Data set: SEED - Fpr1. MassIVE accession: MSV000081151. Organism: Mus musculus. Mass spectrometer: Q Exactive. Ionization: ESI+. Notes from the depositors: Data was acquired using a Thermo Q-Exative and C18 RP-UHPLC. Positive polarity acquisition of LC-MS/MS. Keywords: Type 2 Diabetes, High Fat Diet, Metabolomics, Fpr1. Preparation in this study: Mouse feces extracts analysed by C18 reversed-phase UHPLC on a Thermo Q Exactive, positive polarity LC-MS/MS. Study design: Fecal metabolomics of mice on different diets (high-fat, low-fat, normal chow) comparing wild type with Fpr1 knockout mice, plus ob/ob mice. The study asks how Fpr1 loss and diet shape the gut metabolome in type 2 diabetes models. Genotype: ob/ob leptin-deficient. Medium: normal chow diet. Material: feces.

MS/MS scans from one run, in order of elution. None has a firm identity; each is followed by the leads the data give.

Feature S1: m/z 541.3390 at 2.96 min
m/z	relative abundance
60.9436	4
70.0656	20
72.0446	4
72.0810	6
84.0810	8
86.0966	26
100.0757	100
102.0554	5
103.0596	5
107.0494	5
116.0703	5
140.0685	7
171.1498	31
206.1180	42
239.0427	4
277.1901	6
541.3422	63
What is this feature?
Fragments with one fitting formula: 171.1498 C9H19N2O+, 100.0757 C5H10NO+, 86.0966 C5H12N+, 84.0810 C5H10N+, 72.0810 C4H10N+, 70.0656 C4H8N+. Formula: undetermined. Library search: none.

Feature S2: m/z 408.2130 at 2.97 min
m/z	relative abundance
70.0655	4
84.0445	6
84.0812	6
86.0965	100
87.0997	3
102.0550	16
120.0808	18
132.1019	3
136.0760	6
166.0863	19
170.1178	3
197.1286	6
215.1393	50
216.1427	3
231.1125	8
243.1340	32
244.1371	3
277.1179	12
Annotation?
Tentatively Ile-Glu-Phe, CCC(C)C(N)C(=O)NC(CCC(=O)O)C(=O)NC(Cc1ccccc1)C(=O)O or a related isomer (C20H29N3O6, [M+H]+).
Peaks: m/z 277.1179 C14H17N2O4+ | m/z 243.1340 C11H19N2O4+ | m/z 231.1125 C13H15N2O2+ | m/z 215.1393 C10H19N2O3+ | m/z 197.1286 C10H17N2O2+ | m/z 166.0863 C9H12NO2+ | m/z 136.0760 C8H10NO+ | m/z 120.0808 C8H10N+ | m/z 102.0550 C4H8NO2+ | m/z 86.0965 C5H12N+ | m/z 84.0812 C5H10N+ | m/z 84.0445 C4H6NO+ | m/z 70.0655 C4H8N+
Candidates for C20H29N3O6 [M+H]+, with the chance of each: 34% Ile-Glu-Phe, CCC(C)C(N)C(=O)NC(CCC(=O)O)C(=O)NC(Cc1ccccc1)C(=O)O | 9% Leu-Glu-Phe, CC(C)CC(N)C(=O)NC(CCC(=O)O)C(=O)NC(Cc1ccccc1)C(=O)O | 4% Glu-Ile-Phe, CCC(C)C(NC(=O)C(N)CCC(=O)O)C(=O)NC(Cc1ccccc1)C(=O)O | 53% something else

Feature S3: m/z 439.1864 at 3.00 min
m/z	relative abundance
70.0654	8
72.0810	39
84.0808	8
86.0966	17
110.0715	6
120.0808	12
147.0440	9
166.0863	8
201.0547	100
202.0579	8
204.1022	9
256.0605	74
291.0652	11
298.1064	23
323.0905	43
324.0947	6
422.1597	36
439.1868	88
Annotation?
Likely formula C24H26N2O6 ([M+H]+, ion C24H27N2O6+).
Peaks: m/z 439.1868 C24H27N2O6+ precursor | m/z 422.1597 C24H24NO6+ (NH3 lost) | m/z 323.0905 C19H15O5+ | m/z 298.1064 C17H16NO4+ | m/z 291.0652 C18H11O4+ | m/z 256.0605 C14H10NO4+ | m/z 204.1022 C12H14NO2+ | m/z 201.0547 C12H9O3+ | m/z 166.0863 C9H12NO2+ | m/z 147.0440 C9H7O2+ | m/z 120.0808 C8H10N+ | m/z 86.0966 C5H12N+ | m/z 84.0808 C5H10N+ | m/z 72.0810 C4H10N+ | m/z 70.0654 C4H8N+

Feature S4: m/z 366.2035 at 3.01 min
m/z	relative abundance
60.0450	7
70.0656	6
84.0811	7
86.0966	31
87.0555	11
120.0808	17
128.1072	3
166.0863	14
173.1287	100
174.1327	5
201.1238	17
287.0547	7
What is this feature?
Tentatively Ser-Leu-Phe, CC(C)CC(NC(=O)C(N)CO)C(=O)NC(Cc1ccccc1)C(=O)O or a related isomer (C18H27N3O5, [M+H]+). Likely class: Polypeptides.
Peaks: m/z 201.1238 C9H17N2O3+ | m/z 173.1287 C8H17N2O2+ | m/z 166.0863 C9H12NO2+ | m/z 120.0808 C8H10N+ | m/z 87.0555 C3H7N2O+ | m/z 86.0966 C5H12N+ | m/z 84.0811 C5H10N+ | m/z 70.0656 C4H8N+ | m/z 60.0450 C2H6NO+
Candidates for C18H27N3O5 [M+H]+, with the chance of each: 26% Ser-Leu-Phe, CC(C)CC(NC(=O)C(N)CO)C(=O)NC(Cc1ccccc1)C(=O)O | 7% Ser-Ile-Phe, CCC(C)C(NC(=O)C(N)CO)C(=O)NC(Cc1ccccc1)C(=O)O | 67% something else

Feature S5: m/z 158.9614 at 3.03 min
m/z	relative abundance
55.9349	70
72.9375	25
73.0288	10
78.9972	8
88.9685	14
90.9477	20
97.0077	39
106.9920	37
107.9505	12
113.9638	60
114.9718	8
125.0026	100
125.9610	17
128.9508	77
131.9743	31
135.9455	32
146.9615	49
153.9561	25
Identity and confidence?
Likely inorganic or metal-containing ion.

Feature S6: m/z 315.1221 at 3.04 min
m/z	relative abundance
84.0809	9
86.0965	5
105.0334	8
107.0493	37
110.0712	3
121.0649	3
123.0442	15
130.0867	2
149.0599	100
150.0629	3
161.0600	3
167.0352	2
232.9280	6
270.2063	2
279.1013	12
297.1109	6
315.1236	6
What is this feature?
Likely formula C18H18O5 ([M+H]+, ion C18H19O5+). Likely class: Furanoid lignans.
Peaks: m/z 315.1236 C18H19O5+ precursor | m/z 297.1109 C18H17O4+ (H2O lost) | m/z 279.1013 C18H15O3+ (2 H2O lost) | m/z 149.0599 C9H9O2+ | m/z 123.0442 C7H7O2+ | m/z 107.0493 C7H7O+ | m/z 105.0334 C7H5O+
Candidates for C18H18O5 [M+H]+, with the chance of each: 23% 4-Hydroxyenterolactone, O=C1OCC(Cc2cccc(O)c2)C1Cc1ccc(O)c(O)c1 | 20% 4'-Hydroxyenterolactone, O=C1OCC(Cc2ccc(O)c(O)c2)C1Cc1cccc(O)c1 | 6% 5-Hydroxyenterolactone, O=C1OCC(Cc2cccc(O)c2)C1Cc1cc(O)cc(O)c1 | 5% 2'-Hydroxyenterolactone, O=C1OCC(Cc2cccc(O)c2O)C1Cc1cccc(O)c1 | 46% something else

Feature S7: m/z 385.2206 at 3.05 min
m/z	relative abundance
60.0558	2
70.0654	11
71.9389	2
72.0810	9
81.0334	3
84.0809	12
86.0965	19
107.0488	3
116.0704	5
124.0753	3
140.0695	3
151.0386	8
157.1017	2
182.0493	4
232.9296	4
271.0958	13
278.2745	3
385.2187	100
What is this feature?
Fragments with one fitting formula: 157.1017 C12H13+, 116.0704 C5H10NO2+, 86.0965 C5H12N+, 84.0809 C5H10N+, 81.0334 C5H5O+, 72.0810 C4H10N+, 70.0654 C4H8N+. Formula: undetermined. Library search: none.

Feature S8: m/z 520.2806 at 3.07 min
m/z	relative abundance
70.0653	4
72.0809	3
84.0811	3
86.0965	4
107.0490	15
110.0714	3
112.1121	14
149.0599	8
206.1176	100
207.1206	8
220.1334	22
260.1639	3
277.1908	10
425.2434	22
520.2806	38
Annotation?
Fragments with one fitting formula: 112.1121 C7H14N+, 107.0490 C7H7O+. Formula candidates: C30H38N3O5+, score 0.25. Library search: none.

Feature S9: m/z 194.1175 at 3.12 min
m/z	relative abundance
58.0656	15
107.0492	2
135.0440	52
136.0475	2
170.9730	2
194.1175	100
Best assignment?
Tentatively (4-carboxyphenyl)methyl-trimethylazanium, C[N+](C)(C)Cc1ccc(C(=O)O)cc1 (C11H16NO2, [M]+).
Peaks: m/z 194.1175 C11H16NO2+ precursor | m/z 135.0440 C8H7O2+ (C3H9N lost) | m/z 107.0492 C7H7O+ (C4H9NO lost) | m/z 58.0656 C3H8N+
Candidates for C11H16NO2 [M]+, with the chance of each: 58% (4-carboxyphenyl)methyl-trimethylazanium, C[N+](C)(C)Cc1ccc(C(=O)O)cc1 | 6% (3-carboxyphenyl)methyl-trimethylazanium, C[N+](C)(C)Cc1cccc(C(=O)O)c1 | 36% something else

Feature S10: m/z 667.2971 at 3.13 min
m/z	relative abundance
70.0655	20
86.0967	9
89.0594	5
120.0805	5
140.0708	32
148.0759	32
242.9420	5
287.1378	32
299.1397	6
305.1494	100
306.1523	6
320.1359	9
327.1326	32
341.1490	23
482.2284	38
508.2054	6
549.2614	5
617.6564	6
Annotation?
Likely formula C34H42N4O10 ([M+H]+, ion C34H43N4O10+).
Peaks: m/z 549.2614 C31H37N2O7+ | m/z 482.2284 C26H32N3O6+ | m/z 341.1490 C19H21N2O4+ | m/z 327.1326 C18H19N2O4+ | m/z 305.1494 C16H21N2O4+ | m/z 299.1397 C17H19N2O3+ | m/z 287.1378 C16H19N2O3+ | m/z 148.0759 C9H10NO+ | m/z 140.0708 C7H10NO2+ | m/z 120.0805 C8H10N+ | m/z 86.0967 C5H12N+ | m/z 70.0655 C4H8N+
Candidates for C34H42N4O10 [M+H]+, with the chance of each: 7% COC(=O)C1C(=O)c2c([nH]c(CC3NC(=O)C(C)=C3CCO)c2C)C1c1[nH]c(CC2NC(=O)C(C(O)CO)=C2C)c(C)c1CCC(=O)O (in silico) | 3% Cc1c(C=O)[nH]c(Cc2[nH]c3c(c2C)C(=O)C(C(=O)O)C3c2[nH]c(CC3NC(=O)C(C(O)CO)C3C)c(C)c2CCC(=O)O)c1CCO (in silico) | 90% something else

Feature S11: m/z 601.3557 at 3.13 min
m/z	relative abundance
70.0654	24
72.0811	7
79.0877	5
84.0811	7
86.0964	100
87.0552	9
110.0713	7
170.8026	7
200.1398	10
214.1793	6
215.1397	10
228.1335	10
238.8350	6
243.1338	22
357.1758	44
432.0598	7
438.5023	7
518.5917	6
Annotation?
Tentatively CCC(C)C(NC(=O)C(NC(=O)C(CC(C)C)NC(=O)C(CC(N)=O)NC(=O)C(N)CCC(=O)O)C(C)CC)C(=O)O or a related isomer (C27H48N6O9, [M+H]+).
Peaks: m/z 357.1758 C15H25N4O6+ | m/z 243.1338 C11H19N2O4+ | m/z 228.1335 C10H18N3O3+ | m/z 215.1397 C10H19N2O3+ | m/z 214.1793 C12H24NO2+ | m/z 200.1398 C9H18N3O2+ | m/z 110.0713 C5H8N3+ | m/z 87.0552 C3H7N2O+ | m/z 86.0964 C5H12N+ | m/z 84.0811 C5H10N+ | m/z 72.0811 C4H10N+ | m/z 70.0654 C4H8N+

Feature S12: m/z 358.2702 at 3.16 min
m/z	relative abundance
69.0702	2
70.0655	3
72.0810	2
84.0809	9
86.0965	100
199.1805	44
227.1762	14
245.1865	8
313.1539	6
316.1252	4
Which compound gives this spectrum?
Likely formula C18H35N3O4 ([M+H]+, ion C18H36N3O4+).
Peaks: m/z 245.1865 C12H25N2O3+ | m/z 227.1762 C12H23N2O2+ | m/z 199.1805 C11H23N2O+ | m/z 86.0965 C5H12N+ | m/z 84.0809 C5H10N+
Candidates for C18H35N3O4 [M+H]+, with the chance of each: 15% Leu-leu-leu, CC(C)CC(N)C(=O)NC(CC(C)C)C(=O)NC(CC(C)C)C(=O)O | 4% Ile-Ile-Ile, CCC(C)C(N)C(=O)NC(C(=O)NC(C(=O)O)C(C)CC)C(C)CC | 81% something else

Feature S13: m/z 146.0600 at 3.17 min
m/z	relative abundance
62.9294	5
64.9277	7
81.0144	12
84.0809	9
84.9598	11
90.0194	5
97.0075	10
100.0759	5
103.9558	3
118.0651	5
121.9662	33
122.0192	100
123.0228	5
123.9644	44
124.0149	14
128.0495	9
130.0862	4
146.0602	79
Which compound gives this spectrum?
Best ion formula, uncertain: C9H8NO+. Much of the strong signal is not assigned to this ion.

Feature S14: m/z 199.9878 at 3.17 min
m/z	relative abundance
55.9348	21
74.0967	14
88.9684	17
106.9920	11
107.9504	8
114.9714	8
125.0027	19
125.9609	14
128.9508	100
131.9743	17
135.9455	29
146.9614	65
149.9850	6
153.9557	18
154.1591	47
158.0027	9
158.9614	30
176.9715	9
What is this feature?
Likely inorganic or metal-containing ion.

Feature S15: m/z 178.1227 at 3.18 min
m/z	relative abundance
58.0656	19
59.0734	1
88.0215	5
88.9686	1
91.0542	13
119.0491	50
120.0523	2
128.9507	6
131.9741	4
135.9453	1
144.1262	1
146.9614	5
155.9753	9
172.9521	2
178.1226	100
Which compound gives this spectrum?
Likely formula C11H16NO ([M]+, ion C11H16NO+). A better scan would help confirm this.
Peaks: m/z 178.1226 C11H16NO+ precursor | m/z 119.0491 C8H7O+ (C3H9N lost) | m/z 91.0542 C7H7+ (C4H9NO lost) | m/z 58.0656 C3H8N+
Candidates for C11H16NO [M]+, with the chance of each: 31% (2-formylphenyl)methyl-trimethylazanium, C[N+](C)(C)Cc1ccccc1C=O | 12% trimethyl(phenacyl)azanium, C[N+](C)(C)CC(=O)c1ccccc1 | 11% (3-formylphenyl)methyl-trimethylazanium, C[N+](C)(C)Cc1cccc(C=O)c1 | 9% (4-formylphenyl)methyl-trimethylazanium, C[N+](C)(C)Cc1ccc(C=O)cc1 | 37% something else

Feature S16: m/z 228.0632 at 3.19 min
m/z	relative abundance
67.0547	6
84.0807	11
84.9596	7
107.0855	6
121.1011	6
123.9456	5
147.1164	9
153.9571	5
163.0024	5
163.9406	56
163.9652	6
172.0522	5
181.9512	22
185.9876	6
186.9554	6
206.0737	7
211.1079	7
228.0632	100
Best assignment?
Likely inorganic or metal-containing ion. A better scan would help confirm this.

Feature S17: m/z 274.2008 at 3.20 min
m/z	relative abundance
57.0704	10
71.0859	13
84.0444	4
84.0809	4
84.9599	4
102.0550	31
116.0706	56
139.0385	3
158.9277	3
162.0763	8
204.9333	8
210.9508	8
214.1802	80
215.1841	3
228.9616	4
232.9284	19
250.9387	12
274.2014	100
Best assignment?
Likely formula C14H27NO4 ([M+H]+, ion C14H28NO4+). Likely class: Carboxylic acids and derivatives.
Peaks: m/z 274.2014 C14H28NO4+ precursor | m/z 214.1802 C12H24NO2+ (C2H4O2 lost) | m/z 162.0763 C6H12NO4+ | m/z 139.0385 C7H7O3+ | m/z 116.0706 C5H10NO2+ | m/z 102.0550 C4H8NO2+ | m/z 84.0809 C5H10N+ | m/z 84.0444 C4H6NO+ | m/z 71.0859 C5H11+ | m/z 57.0704 C4H9+

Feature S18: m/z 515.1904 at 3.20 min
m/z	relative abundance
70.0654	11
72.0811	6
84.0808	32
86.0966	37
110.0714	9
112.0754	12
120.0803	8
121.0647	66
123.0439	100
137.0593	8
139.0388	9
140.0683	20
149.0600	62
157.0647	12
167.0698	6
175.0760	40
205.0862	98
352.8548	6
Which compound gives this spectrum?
Fragments with one fitting formula: 139.0388 C7H7O3+, 123.0439 C7H7O2+, 121.0647 C8H9O+, 120.0803 C8H10N+, 110.0714 C5H8N3+, 86.0966 C5H12N+, 84.0808 C5H10N+, 72.0811 C4H10N+, 70.0654 C4H8N+. Formula: undetermined. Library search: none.

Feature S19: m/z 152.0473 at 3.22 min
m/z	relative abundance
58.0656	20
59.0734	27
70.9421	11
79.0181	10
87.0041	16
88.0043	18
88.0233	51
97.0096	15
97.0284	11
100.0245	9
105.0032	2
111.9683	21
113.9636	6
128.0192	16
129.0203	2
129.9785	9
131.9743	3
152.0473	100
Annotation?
Best ion formula, uncertain: C6H11KNO+. Another ion of the same compound would help confirm this.

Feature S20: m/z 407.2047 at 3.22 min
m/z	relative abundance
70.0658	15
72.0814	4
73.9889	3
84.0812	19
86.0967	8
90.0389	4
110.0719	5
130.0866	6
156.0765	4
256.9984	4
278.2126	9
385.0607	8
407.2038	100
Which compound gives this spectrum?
Fragments with one fitting formula: 156.0765 C6H10N3O2+, 130.0866 C6H12NO2+, 86.0967 C5H12N+, 84.0812 C5H10N+, 72.0814 C4H10N+, 70.0658 C4H8N+. Formula: undetermined. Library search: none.

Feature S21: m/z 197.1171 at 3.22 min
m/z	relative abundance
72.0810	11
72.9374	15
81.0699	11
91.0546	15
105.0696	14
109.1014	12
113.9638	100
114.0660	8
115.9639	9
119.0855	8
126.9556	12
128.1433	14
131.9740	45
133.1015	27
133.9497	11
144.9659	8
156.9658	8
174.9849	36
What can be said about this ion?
The ion is C11H17O3+. Much of the strong signal is not assigned to this ion.

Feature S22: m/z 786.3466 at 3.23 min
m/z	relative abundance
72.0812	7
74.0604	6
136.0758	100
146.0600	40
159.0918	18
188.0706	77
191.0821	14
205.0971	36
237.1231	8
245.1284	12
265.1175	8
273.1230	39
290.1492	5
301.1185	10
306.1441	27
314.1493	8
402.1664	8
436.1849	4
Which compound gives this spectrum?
Fragments with one fitting formula: 159.0918 C10H11N2+, 136.0758 C8H10NO+, 74.0604 C3H8NO+, 72.0812 C4H10N+. Formula: undetermined. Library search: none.

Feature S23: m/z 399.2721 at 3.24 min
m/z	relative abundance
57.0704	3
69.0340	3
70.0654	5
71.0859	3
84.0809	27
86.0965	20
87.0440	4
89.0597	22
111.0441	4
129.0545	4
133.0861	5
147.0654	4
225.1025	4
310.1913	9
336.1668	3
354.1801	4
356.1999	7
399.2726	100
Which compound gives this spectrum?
Fragments with one fitting formula: 147.0654 C6H11O4+, 133.0861 C6H13O3+, 129.0545 C6H9O3+, 111.0441 C6H7O2+, 89.0597 C4H9O2+, 87.0440 C4H7O2+, 86.0965 C5H12N+, 84.0809 C5H10N+, 71.0859 C5H11+, 70.0654 C4H8N+, 69.0340 C4H5O+, 57.0704 C4H9+. Formula: undetermined. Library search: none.

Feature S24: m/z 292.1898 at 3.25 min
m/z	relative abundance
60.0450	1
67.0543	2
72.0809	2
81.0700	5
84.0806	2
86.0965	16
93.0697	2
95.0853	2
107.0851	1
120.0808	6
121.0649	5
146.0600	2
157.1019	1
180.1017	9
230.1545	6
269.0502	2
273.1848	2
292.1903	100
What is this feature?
Formula candidates: C17H26NO3+, score 0.86. The first would be C17H25NO3 as [M+H]+. Assuming C17H26NO3+: main product ions: 230.1545 C15H20NO+, 180.1017 C10H14NO2+, 157.1019 C12H13+, 146.0600 C9H8NO+, 121.0649 C8H9O+, 120.0808 C8H10N+, 107.0851 C8H11+, 95.0853 C7H11+, 93.0697 C7H9+, 86.0965 C5H12N+, 84.0806 C5H10N+, 81.0700 C6H9+, 72.0809 C4H10N+, 67.0543 C5H7+, 60.0450 C2H6NO+. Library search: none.

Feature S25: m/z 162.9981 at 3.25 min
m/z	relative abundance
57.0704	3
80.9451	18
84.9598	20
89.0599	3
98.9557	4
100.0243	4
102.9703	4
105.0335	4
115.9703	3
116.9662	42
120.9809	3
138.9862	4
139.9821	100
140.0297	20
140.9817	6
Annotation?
Likely inorganic or metal-containing ion.
